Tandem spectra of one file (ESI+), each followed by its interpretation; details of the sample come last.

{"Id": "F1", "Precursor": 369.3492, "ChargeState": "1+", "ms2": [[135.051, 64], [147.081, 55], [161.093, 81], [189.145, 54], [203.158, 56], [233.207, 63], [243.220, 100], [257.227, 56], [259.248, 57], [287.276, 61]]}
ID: Ion formula C27H45+; adduct and structure open. This scan alone may not settle the call. Some main peaks are unassigned, so the spectrum may be mixed. Eluted at 1716 s.

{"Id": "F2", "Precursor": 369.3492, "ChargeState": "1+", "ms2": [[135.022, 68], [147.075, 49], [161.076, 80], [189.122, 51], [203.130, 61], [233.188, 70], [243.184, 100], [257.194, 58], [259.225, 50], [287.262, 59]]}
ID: Ion formula probably C27H45+. This scan alone may not settle the call. Some main peaks are unassigned, so the spectrum may be mixed. Eluted at 1698 s.

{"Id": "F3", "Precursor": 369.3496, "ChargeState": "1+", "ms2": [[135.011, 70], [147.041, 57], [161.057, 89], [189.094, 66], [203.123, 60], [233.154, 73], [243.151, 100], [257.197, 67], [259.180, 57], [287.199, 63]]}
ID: Ion formula C27H45+; adduct and structure open. This scan alone may not settle the call. Some main peaks are unassigned, so the spectrum may be mixed. Eluted at 1753 s.

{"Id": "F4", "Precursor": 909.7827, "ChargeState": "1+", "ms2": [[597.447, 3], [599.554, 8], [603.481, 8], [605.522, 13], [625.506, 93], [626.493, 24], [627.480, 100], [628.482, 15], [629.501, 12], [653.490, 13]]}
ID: Ion formula C57H106NaO6+; adduct and structure open. This scan alone may not settle the call. Eluted at 1711 s.

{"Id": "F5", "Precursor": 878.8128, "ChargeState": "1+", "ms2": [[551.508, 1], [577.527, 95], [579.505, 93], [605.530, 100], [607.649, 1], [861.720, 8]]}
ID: Ion formula C55H108NO6+; adduct and structure open. This scan alone may not settle the call. Some main peaks are unassigned, so the spectrum may be mixed. Eluted at 1705 s.

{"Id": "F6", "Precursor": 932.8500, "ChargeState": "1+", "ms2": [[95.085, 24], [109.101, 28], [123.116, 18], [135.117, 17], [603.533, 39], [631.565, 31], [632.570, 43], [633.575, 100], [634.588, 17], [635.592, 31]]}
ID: Ion formula probably C59H112NO6+. Class: Glycerolipids. What was isolated is the M+2 isotope of that ion. Eluted at 1703 s.

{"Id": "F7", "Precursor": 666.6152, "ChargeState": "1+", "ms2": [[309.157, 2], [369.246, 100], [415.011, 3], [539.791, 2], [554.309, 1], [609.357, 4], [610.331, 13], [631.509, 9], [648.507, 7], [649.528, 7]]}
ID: Ion formula probably C45H80NO2+. This scan alone may not settle the call. Some main peaks are unassigned, so the spectrum may be mixed. Eluted at 1714 s.

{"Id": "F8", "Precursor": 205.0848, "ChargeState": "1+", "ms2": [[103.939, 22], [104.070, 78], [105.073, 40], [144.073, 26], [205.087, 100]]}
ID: Ion formula probably C12H13O3+. This scan alone may not settle the call. Eluted at 1751 s.

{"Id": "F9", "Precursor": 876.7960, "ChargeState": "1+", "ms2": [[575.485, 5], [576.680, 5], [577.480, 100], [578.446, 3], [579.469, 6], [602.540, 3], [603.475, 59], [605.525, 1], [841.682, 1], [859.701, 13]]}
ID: C55H106NO6+; most likely C55H102O6 as [M+NH4]+. No structure assigned. Eluted at 1746 s.
Peak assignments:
- 577.480: C36H65O5+

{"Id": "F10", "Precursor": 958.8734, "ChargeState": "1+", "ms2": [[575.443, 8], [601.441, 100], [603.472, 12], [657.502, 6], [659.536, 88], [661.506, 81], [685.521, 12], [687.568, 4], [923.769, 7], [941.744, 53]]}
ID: Ion formula probably C61H116NO6+. Some main peaks are unassigned, so the spectrum may be mixed. Eluted at 1729 s.

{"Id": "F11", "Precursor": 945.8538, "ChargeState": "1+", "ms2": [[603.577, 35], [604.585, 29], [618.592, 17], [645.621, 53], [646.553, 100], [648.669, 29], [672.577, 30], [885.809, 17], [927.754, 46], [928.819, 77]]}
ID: Ion formula C59H113N2O6+; adduct and structure open. This ion alone may not settle the call. Eluted at 1708 s.

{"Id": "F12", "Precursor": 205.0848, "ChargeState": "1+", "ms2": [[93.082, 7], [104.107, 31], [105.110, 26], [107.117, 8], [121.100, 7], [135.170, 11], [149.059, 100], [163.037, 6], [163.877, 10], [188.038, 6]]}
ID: Ion formula probably C12H13O3+. Eluted at 1740 s.
Peak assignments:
- 149.059: C9H9O2+ loss of C3H4O

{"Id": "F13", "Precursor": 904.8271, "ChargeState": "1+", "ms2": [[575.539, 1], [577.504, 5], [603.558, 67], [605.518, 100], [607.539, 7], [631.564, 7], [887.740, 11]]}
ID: Ion formula probably C57H110NO6+. Eluted at 1702 s.

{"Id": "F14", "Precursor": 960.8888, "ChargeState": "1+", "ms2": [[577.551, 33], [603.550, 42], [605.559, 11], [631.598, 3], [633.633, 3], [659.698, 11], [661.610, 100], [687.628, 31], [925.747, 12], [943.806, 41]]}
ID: Ion formula probably C61H118NO6+. Eluted at 1748 s.

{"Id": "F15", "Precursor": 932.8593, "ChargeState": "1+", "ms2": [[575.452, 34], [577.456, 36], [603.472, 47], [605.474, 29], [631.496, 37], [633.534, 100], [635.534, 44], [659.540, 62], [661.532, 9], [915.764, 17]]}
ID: Ion formula probably C59H114NO6+. Some main peaks are unassigned, so the spectrum may be mixed. Eluted at 1737 s.

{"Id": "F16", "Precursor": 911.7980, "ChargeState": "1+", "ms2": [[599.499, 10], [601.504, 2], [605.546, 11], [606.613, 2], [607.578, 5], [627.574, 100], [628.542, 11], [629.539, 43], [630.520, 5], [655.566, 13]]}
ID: Ion formula C57H108NaO6+; adduct and structure open. This scan alone may not settle the call. Eluted at 1727 s.

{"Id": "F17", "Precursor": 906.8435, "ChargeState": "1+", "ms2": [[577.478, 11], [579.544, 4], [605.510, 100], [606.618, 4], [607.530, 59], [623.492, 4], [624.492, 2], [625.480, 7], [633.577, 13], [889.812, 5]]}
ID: Ion formula C57H112NO6+; adduct and structure open. This scan alone may not settle the call. Some main peaks are unassigned, so the spectrum may be mixed. Eluted at 1736 s.

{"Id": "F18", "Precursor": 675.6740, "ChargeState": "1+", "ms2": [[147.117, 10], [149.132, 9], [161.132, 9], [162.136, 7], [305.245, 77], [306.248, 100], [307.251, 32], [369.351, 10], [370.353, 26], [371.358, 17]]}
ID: Fragments with one fitting formula: 161.132 C12H17+, 149.132 C11H17+, 147.117 C11H15+. Eluted at 1716 s.

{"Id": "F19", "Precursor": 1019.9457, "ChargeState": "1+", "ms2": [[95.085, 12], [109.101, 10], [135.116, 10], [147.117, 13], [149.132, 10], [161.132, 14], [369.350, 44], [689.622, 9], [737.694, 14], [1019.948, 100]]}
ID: C72H123O2+; most likely C72H122O2 as [M+H]+. No structure assigned. This scan alone may not settle the call. Eluted at 1719 s.
Candidates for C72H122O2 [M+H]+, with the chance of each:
- 25% CC(C)CCCC(C)C1CCC2C3CC=C4CC(CCCCCCCCC=CCCCCCCCC(=O)OC5CCC6(C)C(=CCC7C6CCC6(C)C(C(C)CCCC(C)C)CCC76)C5)CCC4(C)C3CCC12C
- 75% none of these
Peak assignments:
- 1019.948: precursor
- 737.694: C54H89+
- 689.622: C48H81O2+
- 369.350: C27H45+
- 161.132: C12H17+
- 149.132: C11H17+
- 147.117: C11H15+
- 135.116: C10H15+
- 109.101: C8H13+
- 95.085: C7H11+

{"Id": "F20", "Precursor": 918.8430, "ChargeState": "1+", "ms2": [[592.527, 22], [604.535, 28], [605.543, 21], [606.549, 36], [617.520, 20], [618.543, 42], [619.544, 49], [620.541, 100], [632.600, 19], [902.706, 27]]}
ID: Ion formula probably C58H112NO6+. Eluted at 1710 s.

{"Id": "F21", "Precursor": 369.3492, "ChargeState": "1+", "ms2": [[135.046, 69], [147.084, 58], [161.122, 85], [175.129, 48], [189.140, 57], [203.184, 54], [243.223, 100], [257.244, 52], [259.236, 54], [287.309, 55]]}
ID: Ion formula probably C27H45+. This scan alone may not settle the call. Some main peaks are unassigned, so the spectrum may be mixed. Eluted at 1707 s.

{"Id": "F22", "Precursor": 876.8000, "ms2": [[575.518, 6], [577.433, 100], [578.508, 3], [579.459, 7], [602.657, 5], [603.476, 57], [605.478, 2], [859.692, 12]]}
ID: Ion formula probably C55H106NO6+. This scan alone may not settle the call. Some main peaks are unassigned, so the spectrum may be mixed. Eluted at 1706 s.

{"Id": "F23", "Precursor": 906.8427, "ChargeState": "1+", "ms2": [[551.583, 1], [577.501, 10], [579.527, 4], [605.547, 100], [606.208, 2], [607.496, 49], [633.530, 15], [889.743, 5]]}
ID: C57H112NO6+; most likely C57H108O6 as [M+NH4]+. No structure assigned. Class: Glycerolipids. Eluted at 1723 s.
Peak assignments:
- 605.547: C39H73O4+

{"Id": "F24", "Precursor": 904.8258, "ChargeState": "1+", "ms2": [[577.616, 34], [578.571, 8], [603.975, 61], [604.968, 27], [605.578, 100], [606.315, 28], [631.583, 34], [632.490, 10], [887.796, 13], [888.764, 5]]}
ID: Ion formula C57H110NO6+; adduct and structure open. This scan alone may not settle the call. Eluted at 1694 s.

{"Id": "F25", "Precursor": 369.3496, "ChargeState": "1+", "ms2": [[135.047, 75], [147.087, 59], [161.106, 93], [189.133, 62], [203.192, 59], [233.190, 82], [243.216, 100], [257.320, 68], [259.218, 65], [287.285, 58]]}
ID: Ion formula C27H45+; adduct and structure open. This scan alone may not settle the call. Some main peaks are unassigned, so the spectrum may be mixed. Eluted at 1735 s.

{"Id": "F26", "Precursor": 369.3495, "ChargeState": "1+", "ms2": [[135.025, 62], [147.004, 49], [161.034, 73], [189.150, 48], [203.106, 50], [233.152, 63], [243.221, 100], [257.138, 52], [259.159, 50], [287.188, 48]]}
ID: Ion formula C27H45+; adduct and structure open. This scan alone may not settle the call. Some main peaks are unassigned, so the spectrum may be mixed. Eluted at 1744 s.

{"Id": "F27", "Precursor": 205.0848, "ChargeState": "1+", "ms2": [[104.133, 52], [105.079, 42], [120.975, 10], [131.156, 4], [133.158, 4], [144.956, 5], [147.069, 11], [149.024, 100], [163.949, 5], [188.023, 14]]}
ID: Ion formula C12H13O3+; adduct and structure open. This scan alone may not settle the call. Some main peaks are unassigned, so the spectrum may be mixed. Eluted at 1751 s.

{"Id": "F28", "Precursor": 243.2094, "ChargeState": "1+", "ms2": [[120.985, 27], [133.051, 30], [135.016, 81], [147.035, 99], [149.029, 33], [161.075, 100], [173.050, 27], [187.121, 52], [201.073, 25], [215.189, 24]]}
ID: Ion formula C18H27+; adduct and structure open. This scan alone may not settle the call. Some main peaks are unassigned, so the spectrum may be mixed. Eluted at 1692 s.

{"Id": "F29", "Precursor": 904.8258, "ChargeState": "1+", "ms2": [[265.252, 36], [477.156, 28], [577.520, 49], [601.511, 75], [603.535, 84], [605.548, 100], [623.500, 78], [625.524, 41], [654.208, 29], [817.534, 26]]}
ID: Ion formula C57H110NO6+; adduct and structure open. Eluted at 1694 s.

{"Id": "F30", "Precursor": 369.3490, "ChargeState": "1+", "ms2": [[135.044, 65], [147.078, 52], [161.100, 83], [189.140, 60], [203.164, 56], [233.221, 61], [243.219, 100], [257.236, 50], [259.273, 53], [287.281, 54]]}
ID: Ion formula C27H45+; adduct and structure open. This scan alone may not settle the call. Some main peaks are unassigned, so the spectrum may be mixed. Eluted at 1726 s.

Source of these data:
Instrument: LTQ Velos ETD
Sample metadata: run type: pooled QC; method: LC-MS/MS lipidomics, positive mode
Data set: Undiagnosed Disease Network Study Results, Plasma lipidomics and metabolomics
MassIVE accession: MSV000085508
